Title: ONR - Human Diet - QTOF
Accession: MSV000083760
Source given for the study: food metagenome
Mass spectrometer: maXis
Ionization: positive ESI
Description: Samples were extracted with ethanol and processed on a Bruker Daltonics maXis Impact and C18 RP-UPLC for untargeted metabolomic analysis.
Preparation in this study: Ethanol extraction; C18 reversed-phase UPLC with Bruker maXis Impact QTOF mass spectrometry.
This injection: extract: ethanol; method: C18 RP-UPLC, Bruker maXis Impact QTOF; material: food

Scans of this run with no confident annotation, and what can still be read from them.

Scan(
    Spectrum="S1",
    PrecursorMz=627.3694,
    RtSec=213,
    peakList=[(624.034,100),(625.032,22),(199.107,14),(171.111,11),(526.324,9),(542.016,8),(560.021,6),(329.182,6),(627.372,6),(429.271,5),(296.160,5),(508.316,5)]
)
Ion formula C29H51N6O9+; adduct and structure open. A better scan would help confirm this. Some main peaks are unassigned, so the spectrum may be mixed.

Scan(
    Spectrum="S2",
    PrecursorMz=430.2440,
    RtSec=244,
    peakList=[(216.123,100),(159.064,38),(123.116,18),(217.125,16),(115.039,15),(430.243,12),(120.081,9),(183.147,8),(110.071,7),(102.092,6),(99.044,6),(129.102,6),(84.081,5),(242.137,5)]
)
[M+H]+ of C21H35NO8, probably COC(=O)CCC(=O)OCCN1C(C)(C)CC(OC(=O)CCC(=O)OC)CC1(C)C. Likely class: Carboxylic acids and derivatives. (p = 0.76).
Fragment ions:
  430.243 precursor
  216.123 C10H18NO4+
  159.064 C7H11O4+
  123.116 C9H15+
  120.081 C8H10N+
  115.039 C5H7O3+
  99.044 C5H7O2+
  84.081 C5H10N+ tetrahydropyridinium (piperidine type)
Possible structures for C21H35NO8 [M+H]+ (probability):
  COC(=O)CCC(=O)OCCN1C(C)(C)CC(OC(=O)CCC(=O)OC)CC1(C)C 76%
  none of these 24%

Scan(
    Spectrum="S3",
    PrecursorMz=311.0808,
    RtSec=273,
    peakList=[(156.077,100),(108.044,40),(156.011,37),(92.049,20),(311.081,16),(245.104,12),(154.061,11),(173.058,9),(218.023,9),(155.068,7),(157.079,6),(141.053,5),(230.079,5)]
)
[M+H]+ of C12H14N4O4S, probably Sulfadimethoxine, COc1cc(NS(=O)(=O)c2ccc(N)cc2)nc(OC)n1. Likely class: Benzene and substituted derivatives. (p = 0.79).
Fragment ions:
  311.081 precursor
  245.104 C12H13N4O2+ (H2O2S lost)
  218.023 C6H8N3O4S+ (C6H7N lost)
  156.077 C6H10N3O2+
  156.011 C6H6NO2S+
  154.061 C6H8N3O2+
  108.044 C6H6NO+
  92.049 C6H6N+
Possible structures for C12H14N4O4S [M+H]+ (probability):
  Sulfadimethoxine, COc1cc(NS(=O)(=O)c2ccc(N)cc2)nc(OC)n1 79%
  sulphamoprine, COc1cc(OC)nc(NS(=O)(=O)c2ccc(N)cc2)n1 9%
  Sulfadoxine, COc1ncnc(NS(=O)(=O)c2ccc(N)cc2)c1OC 5%
  none of these 7%

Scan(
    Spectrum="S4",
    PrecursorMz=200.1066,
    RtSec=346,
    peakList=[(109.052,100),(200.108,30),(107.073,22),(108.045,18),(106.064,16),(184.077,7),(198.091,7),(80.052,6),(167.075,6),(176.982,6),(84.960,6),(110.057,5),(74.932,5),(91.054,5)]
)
Tentatively 3-(4-methylanilino)phenol, Cc1ccc(Nc2cccc(O)c2)cc1 or a related isomer (C13H13NO, [M+H]+). Likely class: Benzene and substituted derivatives. (p = 0.50).
Fragment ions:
  200.108 precursor
  109.052 C6H7NO+•
  108.045 C6H6NO+ (C7H8 lost)
  107.073 C7H9N+•
  106.064 C7H8N+ (C6H6O lost)
  91.054 C7H7+

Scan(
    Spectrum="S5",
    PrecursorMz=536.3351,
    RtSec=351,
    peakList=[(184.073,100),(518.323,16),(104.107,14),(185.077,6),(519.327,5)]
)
Likely formula C26H50NO8P ([M+H]+, ion C26H51NO8P+). Likely class: Glycerophospholipids. (p = 0.80).
Fragment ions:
  518.323 C26H49NO7P+ (H2O lost)
  104.107 C5H14NO+

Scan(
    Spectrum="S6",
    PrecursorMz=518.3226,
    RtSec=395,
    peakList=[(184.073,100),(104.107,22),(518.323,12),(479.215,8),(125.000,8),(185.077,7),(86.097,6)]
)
Likely formula C26H48NO7P ([M+H]+, ion C26H49NO7P+). Likely class: Glycerophospholipids. (p = 0.88).
Fragment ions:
  518.323 precursor
  125.000 C2H6O4P+
  104.107 C5H14NO+
  86.097 C5H12N+

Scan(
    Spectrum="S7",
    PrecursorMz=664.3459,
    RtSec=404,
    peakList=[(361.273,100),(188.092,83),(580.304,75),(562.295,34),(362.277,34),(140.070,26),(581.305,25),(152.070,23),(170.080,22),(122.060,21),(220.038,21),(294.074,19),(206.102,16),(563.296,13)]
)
Likely formula C31H54NO12P ([M+H]+, ion C31H55NO12P+). (p = 0.81).
Fragment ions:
  580.304 C30H47NO8P+ (CH8O4 lost)
  361.273 C23H37O3+
  294.074 C10H17NO7P+
  206.102 C8H16NO5+
  188.092 C8H14NO4+
  170.080 C8H12NO3+
  152.070 C8H10NO2+
  140.070 C7H10NO2+
  122.060 C7H8NO+
Possible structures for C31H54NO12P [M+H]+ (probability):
  CCCCCC=CCC=CCC=CCC=CCCCC(=O)OC(CO)COP(=O)(O)OCCNCC1(O)OCC(O)C(O)C1O (in silico) 13%
  CCCCCC=CCC=CCC=CCC=CCCCC(=O)OCC(O)COP(=O)(O)OCCNCC1(O)OCC(O)C(O)C1O (in silico) 6%
  none of these 81%

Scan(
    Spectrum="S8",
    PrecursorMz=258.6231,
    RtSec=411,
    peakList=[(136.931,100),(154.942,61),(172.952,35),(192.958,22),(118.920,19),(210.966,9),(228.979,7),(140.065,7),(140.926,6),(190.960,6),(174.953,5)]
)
Likely inorganic or metal-containing ion. (p = 0.80)

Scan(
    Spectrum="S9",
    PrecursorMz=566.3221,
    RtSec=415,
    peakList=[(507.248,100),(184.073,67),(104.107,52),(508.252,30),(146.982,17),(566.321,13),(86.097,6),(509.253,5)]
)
Tentatively the lipid LPC 20:4 (C28H50NO7P, [M+Na]+). (p = 0.58).
Fragment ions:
  566.321 precursor
  507.248 C25H41NaO7P+ (C3H9N lost)
  146.982 C2H5NaO4P+
  104.107 C5H14NO+
  86.097 C5H12N+

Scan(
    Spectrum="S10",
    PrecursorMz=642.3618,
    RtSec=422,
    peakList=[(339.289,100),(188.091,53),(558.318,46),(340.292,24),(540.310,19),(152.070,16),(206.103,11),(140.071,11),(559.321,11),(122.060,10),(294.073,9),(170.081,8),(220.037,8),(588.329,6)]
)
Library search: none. Formula: undetermined. Fragments with one fitting formula: 170.081 C8H12NO3+, 140.071 C7H10NO2+, 122.060 C7H8NO+.

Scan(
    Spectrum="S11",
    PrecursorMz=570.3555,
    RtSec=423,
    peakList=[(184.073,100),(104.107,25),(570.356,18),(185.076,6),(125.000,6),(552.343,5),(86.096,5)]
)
Likely the lipid LPC 22:5 (C30H52NO7P, [M+H]+). (p = 0.89).
Fragment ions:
  570.356 precursor
  552.343 C30H51NO6P+ (H2O lost)
  125.000 C2H6O4P+
  104.107 C5H14NO+
  86.096 C5H12N+

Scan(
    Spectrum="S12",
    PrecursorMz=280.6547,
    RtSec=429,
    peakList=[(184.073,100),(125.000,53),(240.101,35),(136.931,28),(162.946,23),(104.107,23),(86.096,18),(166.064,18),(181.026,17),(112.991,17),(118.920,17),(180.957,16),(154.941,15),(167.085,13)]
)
Likely inorganic or metal-containing ion. A better scan would help confirm this. (p = 0.77)

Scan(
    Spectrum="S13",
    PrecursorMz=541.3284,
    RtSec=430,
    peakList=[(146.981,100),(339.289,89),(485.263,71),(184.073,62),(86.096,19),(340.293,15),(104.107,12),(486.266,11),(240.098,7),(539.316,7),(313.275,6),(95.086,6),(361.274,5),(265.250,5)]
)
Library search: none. Formula: undetermined. Fragments with one fitting formula: 104.107 C5H14NO+, 95.086 C7H11+, 86.096 C5H12N+.

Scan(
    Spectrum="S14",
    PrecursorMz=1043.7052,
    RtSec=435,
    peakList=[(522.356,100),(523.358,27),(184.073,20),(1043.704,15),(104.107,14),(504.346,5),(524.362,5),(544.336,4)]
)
Ion formula C52H105N2O14P2+; adduct and structure open. Some main peaks are unassigned, so the spectrum may be mixed.

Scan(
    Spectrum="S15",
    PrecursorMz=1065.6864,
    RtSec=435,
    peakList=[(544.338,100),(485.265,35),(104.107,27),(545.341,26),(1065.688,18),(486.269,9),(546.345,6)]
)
Ion formula C52H104N2NaO14P2+; adduct and structure open. Some main peaks are unassigned, so the spectrum may be mixed.

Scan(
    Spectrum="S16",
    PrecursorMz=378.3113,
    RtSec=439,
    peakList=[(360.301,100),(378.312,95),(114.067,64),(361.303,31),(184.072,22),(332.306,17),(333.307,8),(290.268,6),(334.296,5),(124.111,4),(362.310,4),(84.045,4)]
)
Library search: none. Formula: undetermined. Mass differences fit H2O to 360.301, CH2O2 to 332.306.

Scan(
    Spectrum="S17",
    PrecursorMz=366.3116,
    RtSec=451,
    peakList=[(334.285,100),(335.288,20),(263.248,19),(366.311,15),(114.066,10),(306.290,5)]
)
Likely formula C21H39N3O2 ([M+H]+, ion C21H40N3O2+). (p = 0.70).
Fragment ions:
  366.311 precursor
  334.285 C20H36N3O+ (CH4O lost)
  306.290 C19H36N3+ (C2H4O2 lost)
  263.248 C17H31N2+
  114.066 C4H8N3O+

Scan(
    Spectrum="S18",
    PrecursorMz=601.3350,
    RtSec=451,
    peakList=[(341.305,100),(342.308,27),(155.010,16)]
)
Likely the lipid LPI 18:0 (C27H53O12P, [M+H]+). (p = 0.78).
Fragment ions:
  341.305 C21H41O3+
  155.010 C3H8O5P+

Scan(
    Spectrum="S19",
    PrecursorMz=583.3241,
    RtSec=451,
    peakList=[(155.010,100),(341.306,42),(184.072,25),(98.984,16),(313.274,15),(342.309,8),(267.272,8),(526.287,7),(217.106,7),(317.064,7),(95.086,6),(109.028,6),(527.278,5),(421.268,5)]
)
Likely the lipid LPI 18:0 (C27H53O12P, [M+H-H2O]+). (p = 0.74).
Fragment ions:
  317.064 C9H18O10P+
  313.274 C19H37O3+
  217.106 C10H17O5+
  155.010 C3H8O5P+
  109.028 C6H5O2+
  98.984 H4O4P+
  95.086 C7H11+

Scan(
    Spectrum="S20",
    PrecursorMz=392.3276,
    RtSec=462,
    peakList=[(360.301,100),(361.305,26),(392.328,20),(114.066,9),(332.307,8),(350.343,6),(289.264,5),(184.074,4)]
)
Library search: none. Formula candidates: C23H42N3O2+ (score 0.22, explains 64%). Mass differences fit CH4O to 360.301. Fragments with one fitting formula: 114.066 C4H8N3O+.

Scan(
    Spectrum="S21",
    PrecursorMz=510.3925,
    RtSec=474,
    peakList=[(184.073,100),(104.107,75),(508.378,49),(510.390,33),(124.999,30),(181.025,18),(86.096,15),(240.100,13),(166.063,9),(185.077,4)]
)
Likely formula C26H56NO6P ([M+H]+, ion C26H57NO6P+). Likely class: Glycerophospholipids. (p = 0.98).
Fragment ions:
  510.390 precursor
  240.100 C8H19NO5P+
  181.025 C5H10O5P+
  166.063 C5H13NO3P+
  124.999 C2H6O4P+
  104.107 C5H14NO+
  86.096 C5H12N+

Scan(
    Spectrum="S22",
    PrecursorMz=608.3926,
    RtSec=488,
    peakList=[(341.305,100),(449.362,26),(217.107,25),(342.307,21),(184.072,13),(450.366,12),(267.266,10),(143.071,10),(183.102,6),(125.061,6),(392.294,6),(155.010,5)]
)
Ion formula probably C30H59NO9P+. (p = 0.60).
Fragment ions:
  449.362 C28H49O4+
  341.305 C21H41O3+
  217.107 C10H17O5+
  183.102 C10H15O3+
  155.010 C3H8O5P+
  143.071 C7H11O3+

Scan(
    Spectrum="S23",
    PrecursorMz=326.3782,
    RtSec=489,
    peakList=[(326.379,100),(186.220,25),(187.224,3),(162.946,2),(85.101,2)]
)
Tentatively Didecyl-dimethylammonium, CCCCCCCCCC[N+](C)(C)CCCCCCCCCC or a related isomer (C22H48N, [M]+). Likely class: Organonitrogen compounds. (p = 0.68).
Fragment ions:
  326.379 precursor
  186.220 C12H28N+
  85.101 C6H13+
Possible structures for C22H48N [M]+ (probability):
  Didecyl-dimethylammonium, CCCCCCCCCC[N+](C)(C)CCCCCCCCCC 68%
  dimethyl-bis(8-methylnonyl)azanium, CC(C)CCCCCCC[N+](C)(C)CCCCCCCC(C)C 3%
  none of these 29%

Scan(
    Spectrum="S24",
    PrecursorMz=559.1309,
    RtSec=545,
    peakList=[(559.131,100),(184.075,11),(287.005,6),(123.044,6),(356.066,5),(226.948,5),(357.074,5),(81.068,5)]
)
Likely siloxane background ion. A better scan would help confirm this. (p = 0.93)

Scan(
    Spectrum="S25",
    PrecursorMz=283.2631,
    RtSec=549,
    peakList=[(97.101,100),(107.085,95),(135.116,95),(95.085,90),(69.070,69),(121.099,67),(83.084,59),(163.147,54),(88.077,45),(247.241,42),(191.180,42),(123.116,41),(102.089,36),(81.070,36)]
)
Likely formula C18H34O2 ([M+H]+, ion C18H35O2+). (p = 0.75).
Fragment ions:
  247.241 C18H31+ (2 H2O lost)
  135.116 C10H15+
  123.116 C9H15+
  107.085 C8H11+
  97.101 C7H13+
  95.085 C7H11+
  81.070 C6H9+
  69.070 C5H9+

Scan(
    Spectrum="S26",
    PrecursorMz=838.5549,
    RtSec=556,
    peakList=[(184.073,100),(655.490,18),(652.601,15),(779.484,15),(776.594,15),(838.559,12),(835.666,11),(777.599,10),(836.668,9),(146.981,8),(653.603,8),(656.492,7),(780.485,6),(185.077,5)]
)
Ion formula probably C46H81NO10P+. Likely class: Glycerophospholipids. (p = 0.78).
Fragment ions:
  838.559 precursor
  779.484 C43H72O10P+ (C3H9N lost)
  652.601 C44H78NO2+

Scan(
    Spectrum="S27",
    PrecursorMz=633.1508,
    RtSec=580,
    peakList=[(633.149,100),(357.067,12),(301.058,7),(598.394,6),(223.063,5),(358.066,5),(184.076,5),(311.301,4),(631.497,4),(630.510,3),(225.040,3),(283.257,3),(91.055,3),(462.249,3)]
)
Likely siloxane background ion. A better scan would help confirm this. (p = 0.93)

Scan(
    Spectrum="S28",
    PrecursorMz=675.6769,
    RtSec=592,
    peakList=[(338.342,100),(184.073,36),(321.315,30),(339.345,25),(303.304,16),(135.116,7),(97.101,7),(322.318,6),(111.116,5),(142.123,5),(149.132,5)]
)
The ion at 338.342 would be the monomer if this is a proton-bound dimer. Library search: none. Formula: undetermined. Fragments with one fitting formula: 111.116 C8H15+, 97.101 C7H13+.

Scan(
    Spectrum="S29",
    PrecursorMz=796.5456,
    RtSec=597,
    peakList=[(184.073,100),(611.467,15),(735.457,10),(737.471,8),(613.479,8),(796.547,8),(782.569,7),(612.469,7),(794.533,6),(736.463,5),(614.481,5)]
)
Ion formula probably C42H80NNaO9P+. (p = 0.64).
Fragment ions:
  796.547 precursor
  737.471 C39H71NaO9P+ (C3H9N lost)
  611.467 C39H63O5+
